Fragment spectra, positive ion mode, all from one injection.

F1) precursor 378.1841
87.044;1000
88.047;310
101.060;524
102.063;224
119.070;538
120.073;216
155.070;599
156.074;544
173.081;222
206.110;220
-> Low-mass fragments fit 119.070 C5H11O3+, 87.044 C4H7O2+. No confident formula. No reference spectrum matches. Observed at 3.6 min.

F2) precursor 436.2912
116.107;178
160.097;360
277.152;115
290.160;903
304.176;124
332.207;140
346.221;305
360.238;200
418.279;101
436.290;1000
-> Best ion formula, uncertain: C21H42NO8+. Confidence 0.51. Observed at 3.3 min.
Assigned peaks: m/z 116.107 C6H14NO+; m/z 160.097 C7H14NO3+; m/z 290.160 C13H24NO6+; m/z 304.176 C14H26NO6+; m/z 332.207 C16H30NO6+; m/z 346.221 C17H32NO6+ loss of C4H10O2; m/z 360.238 C18H34NO6+ loss of C3H8O2; m/z 418.279 C21H40NO7+ loss of H2O; m/z 436.290 C21H42NO8+ (precursor)

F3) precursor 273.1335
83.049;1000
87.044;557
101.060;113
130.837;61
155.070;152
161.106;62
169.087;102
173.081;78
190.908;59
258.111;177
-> Ion C13H21O6+, likely [M+H]+ of C13H20O6; structure open. Confidence 0.81. Observed at 3.5 min.
Assigned peaks: m/z 83.049 C5H7O+; m/z 87.044 C4H7O2+; m/z 101.060 C5H9O2+; m/z 155.070 C8H11O3+; m/z 169.087 C9H13O3+; m/z 173.081 C8H13O4+
Possible structures for C13H20O6 [M+H]+ (probability): CC1CCC(=O)OC(C)CC(=O)OC(C)CC(=O)O1 (in silico), p=0.16; CCC1CC(=O)OC(C)CC(=O)OC(C)CC(=O)O1, p=0.08; something else, p=0.76

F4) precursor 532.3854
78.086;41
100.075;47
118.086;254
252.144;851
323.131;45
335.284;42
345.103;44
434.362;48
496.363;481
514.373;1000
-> [M+H]+ of C28H53NO8; best candidate, uncertain: Thermolide E, CC(O)CC(O)C(C)C(O)C(C)CC(C)C1OC(=O)C(C(C)C)NC(=O)CC(O)CC(O)C(C)CC1C. Confidence 0.56. Observed at 4.2 min.
Assigned peaks: m/z 100.075 C5H10NO+; m/z 118.086 C5H12NO2+; m/z 252.144 C10H22NO6+; m/z 434.362 C27H48NO3+ loss of CH6O5; m/z 496.363 C28H50NO6+ loss of 2 H2O; m/z 514.373 C28H52NO7+ loss of H2O
Possible structures for C28H53NO8 [M+H]+ (probability): Thermolide E, CC(O)CC(O)C(C)C(O)C(C)CC(C)C1OC(=O)C(C(C)C)NC(=O)CC(O)CC(O)C(C)CC1C, p=0.56; something else, p=0.44

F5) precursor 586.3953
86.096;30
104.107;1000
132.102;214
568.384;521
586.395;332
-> Precursor loses H2O to 568.384. Candidate ion formulas, none certain: C31H56NO9+ (95% of fragment height). Top candidate: [M+H]+ of C31H55NO9. Assuming C31H56NO9+: peaks explained: 568.384 C31H54NO8+, 132.102 C6H14NO2+, 104.107 C5H14NO+. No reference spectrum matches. Observed at 4.4 min.

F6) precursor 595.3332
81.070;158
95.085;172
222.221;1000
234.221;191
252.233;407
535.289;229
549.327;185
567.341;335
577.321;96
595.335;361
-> Precursor loses CH2O2 to 549.327. Low-mass fragments fit 95.085 C7H11+, 81.070 C6H9+. Candidate ion formulas, none certain: C29H47N4O9+ (96% of fragment height). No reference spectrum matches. Observed at 4.6 min.

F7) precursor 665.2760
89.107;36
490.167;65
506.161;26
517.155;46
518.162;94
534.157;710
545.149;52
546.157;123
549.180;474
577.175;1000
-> Candidate ion formulas, none certain: C28H45N2O16+ (95% of fragment height). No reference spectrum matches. Observed at 3.4 min.

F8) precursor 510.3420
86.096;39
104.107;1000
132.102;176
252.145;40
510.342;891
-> Likely LDGCC 18:4, CCC=CCC=CCC=CCC=CCCCCC(=O)OCC(O)COC(OCC[N+](C)(C)C)C(=O)[O-] or a close isomer (C28H47NO7, [M+H]+). Class: Fatty Acyls. Confidence 0.78. Observed at 4.5 min.
Assigned peaks: m/z 104.107 C5H14NO+; m/z 132.102 C6H14NO2+; m/z 510.342 C28H48NO7+ (precursor)
Possible structures for C28H47NO7 [M+H]+ (probability): LDGCC 18:4, CCC=CCC=CCC=CCC=CCCCCC(=O)OCC(O)COC(OCC[N+](C)(C)C)C(=O)[O-], p=0.78; something else, p=0.22

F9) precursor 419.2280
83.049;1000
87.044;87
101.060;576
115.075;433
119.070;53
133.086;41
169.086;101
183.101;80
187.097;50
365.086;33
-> Ion C20H35O9+, likely [M+H]+ of C20H34O9; structure open. Confidence 0.80. Observed at 4.4 min.
Assigned peaks: m/z 83.049 C5H7O+; m/z 87.044 C4H7O2+; m/z 101.060 C5H9O2+; m/z 115.075 C6H11O2+; m/z 119.070 C5H11O3+; m/z 133.086 C6H13O3+; m/z 169.086 C9H13O3+; m/z 183.101 C10H15O3+; m/z 187.097 C9H15O4+

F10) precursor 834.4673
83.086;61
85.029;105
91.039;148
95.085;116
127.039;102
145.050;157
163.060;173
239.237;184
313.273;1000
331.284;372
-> Ion C37H72NO19+, likely [M+NH4]+ of C37H68O19; structure open. Class: Glycerolipids. Confidence 0.87. Observed at 4.6 min.
Assigned peaks: m/z 83.086 C6H11+; m/z 85.029 C4H5O2+; m/z 91.039 C3H7O3+; m/z 95.085 C7H11+; m/z 127.039 C6H7O3+; m/z 145.050 C6H9O4+; m/z 163.060 C6H11O5+; m/z 239.237 C16H31O+; m/z 313.273 C19H37O3+; m/z 331.284 C19H39O4+

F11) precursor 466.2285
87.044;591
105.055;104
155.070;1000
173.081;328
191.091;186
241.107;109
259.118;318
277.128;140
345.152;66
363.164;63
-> [M+NH4]+ of C20H32O11, probably CC(O)CC(=O)OC(C)CC(=O)OC(C)CC(=O)OC(C)CC(=O)OC(C)CC(=O)O. Class: Carboxylic acids and derivatives. Confidence 0.74. Observed at 3.6 min.
Assigned peaks: m/z 87.044 C4H7O2+; m/z 105.055 C4H9O3+; m/z 155.070 C8H11O3+; m/z 173.081 C8H13O4+; m/z 191.091 C8H15O5+; m/z 241.107 C12H17O5+; m/z 259.118 C12H19O6+; m/z 277.128 C12H21O7+; m/z 363.164 C16H27O9+
Possible structures for C20H32O11 [M+NH4]+ (probability): CC(O)CC(=O)OC(C)CC(=O)OC(C)CC(=O)OC(C)CC(=O)OC(C)CC(=O)O, p=0.74; something else, p=0.26

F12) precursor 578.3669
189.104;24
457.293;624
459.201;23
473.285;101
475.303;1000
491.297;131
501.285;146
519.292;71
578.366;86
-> Candidate ion formulas, none certain: C30H53NNaO8+ (88% of fragment height). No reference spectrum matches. Observed at 4.2 min.

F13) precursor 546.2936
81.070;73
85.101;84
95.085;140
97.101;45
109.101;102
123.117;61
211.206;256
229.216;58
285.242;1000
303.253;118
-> A weak lead: SQMG 14:0, C23H44O11S, [M+NH4]+. Confidence 0.67. Observed at 4.4 min.
Assigned peaks: m/z 81.070 C6H9+; m/z 85.101 C6H13+; m/z 95.085 C7H11+; m/z 97.101 C7H13+; m/z 109.101 C8H13+; m/z 123.117 C9H15+; m/z 211.206 C14H27O+; m/z 229.216 C14H29O2+; m/z 285.242 C17H33O3+; m/z 303.253 C17H35O4+

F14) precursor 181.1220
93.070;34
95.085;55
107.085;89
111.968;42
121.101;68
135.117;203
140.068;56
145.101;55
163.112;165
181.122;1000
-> [M+H]+ of C11H16O2, probably Dihydroactinidiolide, CC1(C)CCCC2(C)OC(=O)C=C12. Class: Benzofurans. Confidence 0.83. Observed at 3.8 min.
Assigned peaks: m/z 93.070 C7H9+ loss of C4H8O2; m/z 95.085 C7H11+ loss of C4H6O2; m/z 107.085 C8H11+ loss of C3H6O2; m/z 121.101 C9H13+ loss of C2H4O2; m/z 135.117 C10H15+ loss of CH2O2; m/z 145.101 C11H13+ loss of 2 H2O; m/z 163.112 C11H15O+ loss of H2O; m/z 181.122 C11H17O2+ (precursor)
Possible structures for C11H16O2 [M+H]+ (probability): Dihydroactinidiolide, CC1(C)CCCC2(C)OC(=O)C=C12, p=0.83; something else, p=0.17

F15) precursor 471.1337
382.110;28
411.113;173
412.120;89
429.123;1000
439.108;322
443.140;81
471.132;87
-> Precursor loses CH4O to 439.108, C2H2O to 429.123, C2H4O2 to 411.113. Candidate ion formulas, none certain: C17H27O15+ (100% of fragment height); C21H29O8P2+ (100% of fragment height); C30H19N2O4+ (100% of fragment height). Top candidate: [M+H]+ of C17H26O15. Assuming C17H27O15+: assigned ions: 443.140 C16H27O14+, 439.108 C16H23O14+, 429.123 C15H25O14+, 411.113 C15H23O13+. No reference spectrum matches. Observed at 4.4 min.

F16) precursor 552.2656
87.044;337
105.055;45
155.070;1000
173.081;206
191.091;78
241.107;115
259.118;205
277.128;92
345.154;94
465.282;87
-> [M+NH4]+ of C24H38O13, probably CC(O)CC(=O)OC(C)CC(=O)OC(C)CC(=O)OC(C)CC(=O)OC(C)CC(=O)OC(C)CC(=O)O. Class: Carboxylic acids and derivatives. Confidence 0.76. Observed at 3.8 min.
Assigned peaks: m/z 87.044 C4H7O2+; m/z 105.055 C4H9O3+; m/z 155.070 C8H11O3+; m/z 173.081 C8H13O4+; m/z 191.091 C8H15O5+; m/z 241.107 C12H17O5+; m/z 259.118 C12H19O6+; m/z 277.128 C12H21O7+; m/z 345.154 C16H25O8+
Possible structures for C24H38O13 [M+NH4]+ (probability): CC(O)CC(=O)OC(C)CC(=O)OC(C)CC(=O)OC(C)CC(=O)OC(C)CC(=O)OC(C)CC(=O)O, p=0.76; something else, p=0.24

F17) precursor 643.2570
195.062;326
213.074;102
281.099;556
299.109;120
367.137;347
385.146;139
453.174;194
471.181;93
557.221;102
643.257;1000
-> [M+Na]+ of C28H44O15, probably CC(O)CC(=O)OC(C)CC(=O)OC(C)CC(=O)OC(C)CC(=O)OC(C)CC(=O)OC(C)CC(=O)OC(C)CC(=O)O. Class: Carboxylic acids and derivatives. Confidence 0.79. Observed at 4.1 min.
Assigned peaks: m/z 195.062 C8H12NaO4+; m/z 213.074 C8H14NaO5+; m/z 281.099 C12H18NaO6+; m/z 299.109 C12H20NaO7+; m/z 385.146 C16H26NaO9+; m/z 471.181 C20H32NaO11+; m/z 643.257 C28H44NaO15+ (precursor)
Possible structures for C28H44O15 [M+Na]+ (probability): CC(O)CC(=O)OC(C)CC(=O)OC(C)CC(=O)OC(C)CC(=O)OC(C)CC(=O)OC(C)CC(=O)OC(C)CC(=O)O, p=0.79; something else, p=0.21

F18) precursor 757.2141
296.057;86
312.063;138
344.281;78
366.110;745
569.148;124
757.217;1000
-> Candidate ion formulas, none certain: C28H41N2O22+ (100% of fragment height). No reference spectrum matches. Observed at 4.2 min.

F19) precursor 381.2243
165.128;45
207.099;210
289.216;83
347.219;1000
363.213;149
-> Best ion formula, uncertain: C19H34NaO6+. Another ion of the same compound would help confirm this. Observed at 4.5 min.

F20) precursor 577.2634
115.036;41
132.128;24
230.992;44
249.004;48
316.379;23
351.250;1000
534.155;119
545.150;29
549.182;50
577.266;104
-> A weak lead: SQMG 16:1, C25H46O11S, [M+Na]+. Confidence 0.51. Observed at 4.5 min.
Assigned peaks: m/z 115.036 C3H8NaO3+; m/z 351.250 C19H36NaO4+; m/z 577.266 C25H46NaO11S+ (precursor)

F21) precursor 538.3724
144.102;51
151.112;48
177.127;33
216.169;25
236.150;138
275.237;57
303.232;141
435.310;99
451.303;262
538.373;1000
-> Candidate ion formulas, none certain: C30H52NO7+ (83% of fragment height). Top candidate: [M+H]+ of C30H51NO7. Assuming C30H52NO7+: assigned ions: 451.303 C26H43O6+, 435.310 C26H43O5+, 303.232 C20H31O2+, 275.237 C19H31O+, 236.150 C10H22NO5+, 177.127 C12H17O+, 151.112 C10H15O+, 144.102 C7H14NO2+. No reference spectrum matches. Observed at 4.2 min.

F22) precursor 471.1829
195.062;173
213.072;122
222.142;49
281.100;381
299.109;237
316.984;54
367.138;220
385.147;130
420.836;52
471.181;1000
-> [M+Na]+ of C20H32O11, probably CC(O)CC(=O)OC(C)CC(=O)OC(C)CC(=O)OC(C)CC(=O)OC(C)CC(=O)O. Class: Carboxylic acids and derivatives. Confidence 0.77. Observed at 3.6 min.
Assigned peaks: m/z 195.062 C8H12NaO4+; m/z 213.072 C8H14NaO5+; m/z 281.100 C12H18NaO6+; m/z 299.109 C12H20NaO7+; m/z 367.138 C18H23O8+; m/z 385.147 C16H26NaO9+ loss of C4H6O2; m/z 471.181 C20H32NaO11+ (precursor)
Possible structures for C20H32O11 [M+Na]+ (probability): CC(O)CC(=O)OC(C)CC(=O)OC(C)CC(=O)OC(C)CC(=O)OC(C)CC(=O)O, p=0.77; something else, p=0.23

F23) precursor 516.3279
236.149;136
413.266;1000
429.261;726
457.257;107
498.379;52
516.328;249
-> Ion C28H47NNaO6+, likely [M+Na]+ of C28H47NO6; structure open. A better scan would help confirm this. Confidence 0.75. Observed at 4.6 min.
Assigned peaks: m/z 236.149 C10H22NO5+; m/z 413.266 C24H38NaO4+; m/z 429.261 C24H38NaO5+ loss of C4H9NO; m/z 457.257 C25H38NaO6+ loss of C3H9N; m/z 516.328 C28H47NNaO6+ (precursor)
Possible structures for C28H47NO6 [M+Na]+ (probability): CC(CCC(=O)N(CCO)CCO)C1CCC2C3C(=O)CC4CC(O)CCC4(C)C3CC(O)C12C (in silico), p=0.08; CCOC(=O)CNC(=O)CCC(C)C1CCC2C3C(O)CC4CC(O)CCC4(C)C3CC(O)C12C, p=0.03; something else, p=0.89

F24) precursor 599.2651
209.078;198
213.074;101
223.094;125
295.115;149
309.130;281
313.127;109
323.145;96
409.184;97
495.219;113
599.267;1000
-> Ion C27H44NaO13+, likely [M+Na]+ of C27H44O13; structure open. Confidence 0.86. Observed at 4.6 min.
Assigned peaks: m/z 209.078 C9H14NaO4+; m/z 213.074 C8H14NaO5+; m/z 223.094 C10H16NaO4+; m/z 295.115 C13H20NaO6+; m/z 309.130 C14H22NaO6+; m/z 323.145 C15H24NaO6+; m/z 495.219 C23H36NaO10+; m/z 599.267 C27H44NaO13+ (precursor)

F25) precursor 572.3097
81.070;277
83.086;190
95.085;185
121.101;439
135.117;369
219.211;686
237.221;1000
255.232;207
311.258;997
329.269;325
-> Likely the lipid SQMG 16:1 (C25H46O11S, [M+NH4]+). Confidence 0.79. Observed at 4.5 min.
Assigned peaks: m/z 81.070 C6H9+; m/z 83.086 C6H11+; m/z 95.085 C7H11+; m/z 121.101 C9H13+; m/z 135.117 C10H15+; m/z 219.211 C16H27+; m/z 237.221 C16H29O+; m/z 255.232 C16H31O2+; m/z 311.258 C19H35O3+; m/z 329.269 C19H37O4+

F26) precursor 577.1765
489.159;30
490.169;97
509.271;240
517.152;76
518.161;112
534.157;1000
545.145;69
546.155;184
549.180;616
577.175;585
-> Best ion formula, uncertain: C37H25N2O5+. Another ion of the same compound would help confirm this. Confidence 0.54. Observed at 4.4 min.
Assigned peaks: m/z 517.152 C35H21N2O3+ loss of C2H4O2; m/z 518.161 C35H22N2O3+•; m/z 534.157 C35H22N2O4+•; m/z 546.155 C36H22N2O4+•; m/z 549.180 C36H25N2O4+ loss of CO; m/z 577.175 C37H25N2O5+ (precursor)

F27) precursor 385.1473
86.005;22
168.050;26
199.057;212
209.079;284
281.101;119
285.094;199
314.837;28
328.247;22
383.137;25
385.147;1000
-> Ion C16H26NaO9+, likely [M+Na]+ of C16H26O9; structure open. Confidence 0.73. Observed at 3.4 min.
Assigned peaks: m/z 199.057 C7H12NaO5+; m/z 209.079 C9H14NaO4+; m/z 281.101 C14H17O6+; m/z 285.094 C11H18NaO7+; m/z 385.147 C16H26NaO9+ (precursor)

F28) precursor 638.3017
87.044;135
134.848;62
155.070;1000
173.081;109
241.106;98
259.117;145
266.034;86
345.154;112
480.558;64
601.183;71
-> [M+NH4]+ of C28H44O15, probably CC(O)CC(=O)OC(C)CC(=O)OC(C)CC(=O)OC(C)CC(=O)OC(C)CC(=O)OC(C)CC(=O)OC(C)CC(=O)O. Class: Carboxylic acids and derivatives. Confidence 0.73. Observed at 4.1 min.
Assigned peaks: m/z 87.044 C4H7O2+; m/z 155.070 C8H11O3+; m/z 173.081 C8H13O4+; m/z 241.106 C12H17O5+; m/z 259.117 C12H19O6+; m/z 345.154 C16H25O8+
Possible structures for C28H44O15 [M+NH4]+ (probability): CC(O)CC(=O)OC(C)CC(=O)OC(C)CC(=O)OC(C)CC(=O)OC(C)CC(=O)OC(C)CC(=O)OC(C)CC(=O)O, p=0.73; something else, p=0.27

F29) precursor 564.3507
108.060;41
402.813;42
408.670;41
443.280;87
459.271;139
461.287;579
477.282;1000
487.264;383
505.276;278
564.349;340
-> Precursor loses C3H9N to 505.276. Candidate ion formulas, none certain: C29H51NNaO8+ (83% of fragment height). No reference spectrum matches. Observed at 4.1 min.

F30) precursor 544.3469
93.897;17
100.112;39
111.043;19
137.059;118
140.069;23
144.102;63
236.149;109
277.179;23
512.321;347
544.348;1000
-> Precursor loses CH4O to 512.321. Candidate ion formulas, none certain: C28H50NO9+ (72% of fragment height). Assuming C28H50NO9+: assigned ions: 512.321 C27H46NO8+, 277.179 C17H25O3+, 236.149 C10H22NO5+, 144.102 C7H14NO2+, 137.059 C8H9O2+, 111.043 C6H7O2+, 100.112 C6H14N+. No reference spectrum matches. Observed at 3.9 min.

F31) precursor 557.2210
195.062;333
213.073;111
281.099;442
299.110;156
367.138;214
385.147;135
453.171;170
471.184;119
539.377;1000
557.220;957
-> Ion formula C24H38NaO13+; adduct and structure open. Class: Carboxylic acids and derivatives. Another ion of the same compound would help confirm this. Confidence 0.98. Observed at 3.8 min.
Assigned peaks: m/z 195.062 C8H12NaO4+; m/z 213.073 C8H14NaO5+; m/z 281.099 C12H18NaO6+; m/z 299.110 C12H20NaO7+; m/z 385.147 C16H26NaO9+; m/z 453.171 C20H30NaO10+; m/z 557.220 C24H38NaO13+ (precursor)

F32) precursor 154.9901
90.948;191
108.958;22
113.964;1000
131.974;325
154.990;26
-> Likely inorganic or metal-containing ion. Confidence 0.80. Observed at 4.3 min.

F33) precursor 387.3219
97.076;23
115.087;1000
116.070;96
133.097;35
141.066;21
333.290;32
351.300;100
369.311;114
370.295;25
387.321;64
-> [M+H]+ of C21H42N2O4; a weak lead is 3-hydroxyhexadecanoyl ornithine, CCCCCCCCCCCCCC(O)CC(=O)NC(CCCN)C(=O)O or something close to it. Class: Carboxylic acids and derivatives. Confidence 0.55. Observed at 4.3 min.
Assigned peaks: m/z 115.087 C5H11N2O+; m/z 116.070 C5H10NO2+; m/z 351.300 C21H39N2O2+ loss of 2 H2O; m/z 369.311 C21H41N2O3+ loss of H2O; m/z 387.321 C21H43N2O4+ (precursor)
Possible structures for C21H42N2O4 [M+H]+ (probability): 3-hydroxyhexadecanoyl ornithine, CCCCCCCCCCCCCC(O)CC(=O)NC(CCCN)C(=O)O, p=0.55; something else, p=0.45

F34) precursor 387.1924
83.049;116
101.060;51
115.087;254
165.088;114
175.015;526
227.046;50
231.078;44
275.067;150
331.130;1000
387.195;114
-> Best ion formula, uncertain: C21H27N2O5+. A better scan would help confirm this. Confidence 0.73. Observed at 4.4 min.
Assigned peaks: m/z 83.049 C5H7O+; m/z 101.060 C5H9O2+; m/z 115.087 C5H11N2O+; m/z 227.046 C12H7N2O3+; m/z 275.067 C13H11N2O5+; m/z 331.130 C17H19N2O5+ loss of C4H8; m/z 387.195 C21H27N2O5+ (precursor)

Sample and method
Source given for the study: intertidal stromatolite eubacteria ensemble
Acquired on: Q Exactive
Preparation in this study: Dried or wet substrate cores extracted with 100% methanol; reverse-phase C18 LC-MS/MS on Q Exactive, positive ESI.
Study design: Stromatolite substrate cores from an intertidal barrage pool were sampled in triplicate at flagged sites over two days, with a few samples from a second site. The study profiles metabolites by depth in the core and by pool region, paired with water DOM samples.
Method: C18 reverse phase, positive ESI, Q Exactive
Core depth: top
Extract: methanol (100%)
Material: stromatolite substrate core
Data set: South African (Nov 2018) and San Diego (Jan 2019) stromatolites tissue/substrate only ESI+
